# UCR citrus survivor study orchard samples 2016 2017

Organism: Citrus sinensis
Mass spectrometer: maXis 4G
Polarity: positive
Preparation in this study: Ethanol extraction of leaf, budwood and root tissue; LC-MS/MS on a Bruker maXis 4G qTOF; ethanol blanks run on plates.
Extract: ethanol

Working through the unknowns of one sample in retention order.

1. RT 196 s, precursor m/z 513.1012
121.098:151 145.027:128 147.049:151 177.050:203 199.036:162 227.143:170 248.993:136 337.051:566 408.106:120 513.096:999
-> Ion formula probably C23H22NaO12+.

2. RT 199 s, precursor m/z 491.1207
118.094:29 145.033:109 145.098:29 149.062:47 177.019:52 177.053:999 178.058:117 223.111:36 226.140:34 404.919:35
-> Ion formula probably C23H23O12+. Confidence 0.58.
Peak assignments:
  177.053 C10H9O3+
  177.019 C9H5O4+

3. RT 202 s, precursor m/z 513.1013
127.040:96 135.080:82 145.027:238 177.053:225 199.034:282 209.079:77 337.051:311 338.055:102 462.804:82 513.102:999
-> Ion formula probably C23H22NaO12+.

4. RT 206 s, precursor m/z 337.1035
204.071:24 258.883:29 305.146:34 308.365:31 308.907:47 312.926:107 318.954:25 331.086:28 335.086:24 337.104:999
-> Ion formula probably C20H17O5+. This scan alone may not settle the call.

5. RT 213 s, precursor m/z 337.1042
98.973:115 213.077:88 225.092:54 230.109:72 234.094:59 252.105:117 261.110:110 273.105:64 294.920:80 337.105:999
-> Ion formula C18H18NaO5+; adduct and structure open. Another ion of the same compound would help confirm this.

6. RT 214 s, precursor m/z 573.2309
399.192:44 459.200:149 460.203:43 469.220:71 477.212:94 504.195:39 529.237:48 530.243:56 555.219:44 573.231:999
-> Ion formula probably C28H38NaO11+. Confidence 0.58.
Peak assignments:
  573.231 precursor
  555.219 C28H36NaO10+
  529.237 C27H38NaO9+

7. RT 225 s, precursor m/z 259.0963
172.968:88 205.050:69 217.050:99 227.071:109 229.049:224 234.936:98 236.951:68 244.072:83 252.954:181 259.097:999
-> Ion formula C15H15O4+; adduct and structure open.

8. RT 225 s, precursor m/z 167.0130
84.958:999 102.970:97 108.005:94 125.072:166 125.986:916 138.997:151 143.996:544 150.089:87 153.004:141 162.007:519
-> Reads as calcium adduct ion (CaC5H7N2O2+). This scan alone may not settle the call. Confidence 0.81.

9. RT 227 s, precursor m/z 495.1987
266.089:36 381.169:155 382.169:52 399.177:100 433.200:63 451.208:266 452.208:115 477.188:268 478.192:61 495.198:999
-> Ion formula probably C26H32NaO8+. Confidence 0.79.
Peak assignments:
  495.198 precursor
  477.188 C26H30NaO7+
  451.208 C25H32NaO6+
  433.200 C25H30NaO5+

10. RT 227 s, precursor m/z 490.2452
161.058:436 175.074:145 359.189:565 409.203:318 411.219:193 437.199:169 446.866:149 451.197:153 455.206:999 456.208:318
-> Ion formula probably C26H36NO8+. Confidence 0.75.
Peak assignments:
  455.206 C26H31O7+
  437.199 C26H29O6+
  411.219 C25H31O5+
  409.203 C25H29O5+
  175.074 C11H11O2+
  161.058 C10H9O2+

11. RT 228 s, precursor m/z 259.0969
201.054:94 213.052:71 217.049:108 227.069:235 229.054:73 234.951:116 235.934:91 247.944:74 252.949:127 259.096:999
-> Ion formula C15H15O4+; adduct and structure open.

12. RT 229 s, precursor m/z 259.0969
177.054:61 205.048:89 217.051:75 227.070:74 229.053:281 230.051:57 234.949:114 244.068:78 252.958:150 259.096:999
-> Ion formula probably C15H15O4+.

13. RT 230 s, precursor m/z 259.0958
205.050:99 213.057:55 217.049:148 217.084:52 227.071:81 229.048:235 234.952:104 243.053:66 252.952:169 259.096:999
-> Ion formula probably C15H15O4+.

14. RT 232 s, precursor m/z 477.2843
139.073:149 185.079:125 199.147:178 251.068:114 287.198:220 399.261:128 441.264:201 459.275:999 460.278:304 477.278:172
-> Ion formula probably C27H41O7+. Confidence 0.63.
Peak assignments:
  459.275 C27H39O6+
  441.264 C27H37O5+
  287.198 C19H27O2+
  251.068 C16H11O3+
  199.147 C15H19+

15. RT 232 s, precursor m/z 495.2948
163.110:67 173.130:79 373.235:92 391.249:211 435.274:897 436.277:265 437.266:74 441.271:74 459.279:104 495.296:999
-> Ion formula probably C27H43O8+. Another ion of the same compound would help confirm this. Confidence 0.74.
Peak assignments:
  495.296 precursor
  435.274 C25H39O6+
  391.249 C23H35O5+
  373.235 C23H33O4+

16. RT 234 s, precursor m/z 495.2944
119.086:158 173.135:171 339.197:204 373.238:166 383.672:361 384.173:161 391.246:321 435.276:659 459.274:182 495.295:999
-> Ion formula probably C27H43O8+. Another ion of the same compound would help confirm this.

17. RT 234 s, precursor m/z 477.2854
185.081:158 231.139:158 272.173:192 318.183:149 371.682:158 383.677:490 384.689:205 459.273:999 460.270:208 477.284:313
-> Ion formula probably C27H41O7+. This scan alone may not settle the call. Some main peaks are unassigned, so the spectrum may be mixed.

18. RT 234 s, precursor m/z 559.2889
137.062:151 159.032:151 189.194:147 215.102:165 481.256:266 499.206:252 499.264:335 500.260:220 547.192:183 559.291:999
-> Ion formula probably C29H44NaO9+. This scan alone may not settle the call. Some main peaks are unassigned, so the spectrum may be mixed.

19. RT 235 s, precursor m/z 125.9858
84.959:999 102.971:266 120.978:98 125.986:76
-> Reads as calcium adduct ion (CaC3H4NO2+). Confidence 0.65.

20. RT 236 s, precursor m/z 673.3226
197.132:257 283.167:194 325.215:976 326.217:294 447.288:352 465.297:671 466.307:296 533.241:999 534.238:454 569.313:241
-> Tentative formulas, best first: C37H45N4O8+ 0.13. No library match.

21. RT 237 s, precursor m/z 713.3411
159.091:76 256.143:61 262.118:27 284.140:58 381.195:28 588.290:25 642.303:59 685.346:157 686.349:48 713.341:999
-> Ion C37H45N8O7+, likely [M+H]+ of C37H44N8O7; structure open. Class: Carboxylic acids and derivatives. This scan alone may not settle the call. Confidence 0.92.
Peak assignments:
  713.341 precursor
  685.346 C36H45N8O6+
  642.303 C34H40N7O6+
  284.140 C16H18N3O2+
  262.118 C13H16N3O3+
  159.091 C10H11N2+
Possible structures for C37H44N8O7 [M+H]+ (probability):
  19% CC1NC(=O)CNC(=O)CNC(=O)C(Cc2ccccc2)NC(=O)C(Cc2c[nH]c3ccccc23)NC(=O)C2CCCN2C(=O)C2CCCN2C1=O (in silico)
  81% not listed

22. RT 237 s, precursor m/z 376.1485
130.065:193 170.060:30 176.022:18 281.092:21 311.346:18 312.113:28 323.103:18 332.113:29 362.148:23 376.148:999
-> Ion C18H22N3O6+, likely [M+H]+ of C18H21N3O6; structure open. This scan alone may not settle the call. Confidence 0.75.
Peak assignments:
  376.148 precursor
  332.113 C17H18NO6+
  323.103 C18H15N2O4+
  281.092 C16H13N2O3+
  170.060 C11H8NO+
  130.065 C9H8N+
Possible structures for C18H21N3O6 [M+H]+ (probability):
  8% CC(NC(=O)CCC(NC(=O)Cc1c[nH]c2ccccc12)C(=O)O)C(=O)O (in silico)
  3% CCOC(=O)C(NC(=O)C(Cc1c[nH]c2ccccc12)=NO)C(=O)OCC
  89% not listed

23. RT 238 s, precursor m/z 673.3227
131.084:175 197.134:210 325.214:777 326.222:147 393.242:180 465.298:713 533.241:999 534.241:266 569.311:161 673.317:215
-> Tentative formulas, best first: C36H49O12+ 0.68. Top candidate: [M+H]+ of C36H48O12. Assuming C36H49O12+: assigned ions: 569.311 C33H45O8+, 533.241 C28H37O10+, 465.298 C30H41O4+, 393.242 C26H33O3+, 325.214 C22H29O2+, 197.134 C15H17+, 131.084 C10H11+. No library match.

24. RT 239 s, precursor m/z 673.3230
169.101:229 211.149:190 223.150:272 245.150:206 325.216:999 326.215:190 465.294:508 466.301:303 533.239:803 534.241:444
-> Formula: undetermined. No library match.

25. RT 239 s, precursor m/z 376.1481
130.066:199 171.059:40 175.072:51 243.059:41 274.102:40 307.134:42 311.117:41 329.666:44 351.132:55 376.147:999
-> Ion formula probably C18H22N3O6+. This scan alone may not settle the call. Confidence 0.67.
Peak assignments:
  376.147 precursor
  274.102 C10H16N3O6+
  243.059 C9H11N2O6+
  175.072 C6H11N2O4+
  130.066 C9H8N+
Possible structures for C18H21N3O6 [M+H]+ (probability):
  7% CC(NC(=O)CCC(NC(=O)Cc1c[nH]c2ccccc12)C(=O)O)C(=O)O (in silico)
  3% CCOC(=O)C(NC(=O)C(Cc1c[nH]c2ccccc12)=NO)C(=O)OCC
  90% not listed

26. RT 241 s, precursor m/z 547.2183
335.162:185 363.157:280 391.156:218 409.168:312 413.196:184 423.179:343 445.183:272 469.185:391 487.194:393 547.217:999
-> Ion formula probably C28H35O11+. Confidence 0.84.
Peak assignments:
  547.217 precursor
  487.194 C26H31O9+
  469.185 C26H29O8+
  445.183 C24H29O8+
  423.179 C25H27O6+
  413.196 C24H29O6+
  409.168 C17H29O11+
  391.156 C17H27O10+
  363.157 C23H23O4+
  335.162 C22H23O3+

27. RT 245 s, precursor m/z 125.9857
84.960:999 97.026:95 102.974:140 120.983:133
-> Reads as calcium adduct ion (CaC3H4NO2+). Confidence 0.65.

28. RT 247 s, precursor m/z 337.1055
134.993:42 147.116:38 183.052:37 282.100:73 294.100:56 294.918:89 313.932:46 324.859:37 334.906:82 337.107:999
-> Ion formula probably C18H18NaO5+. Another ion of the same compound would help confirm this.

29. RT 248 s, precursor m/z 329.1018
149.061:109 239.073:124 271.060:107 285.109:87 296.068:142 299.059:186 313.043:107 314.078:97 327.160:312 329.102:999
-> Ion formula probably C18H17O6+.

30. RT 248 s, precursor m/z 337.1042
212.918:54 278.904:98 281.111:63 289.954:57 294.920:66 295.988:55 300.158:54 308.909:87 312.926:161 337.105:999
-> Ion formula probably C18H18NaO5+. Another ion of the same compound would help confirm this.
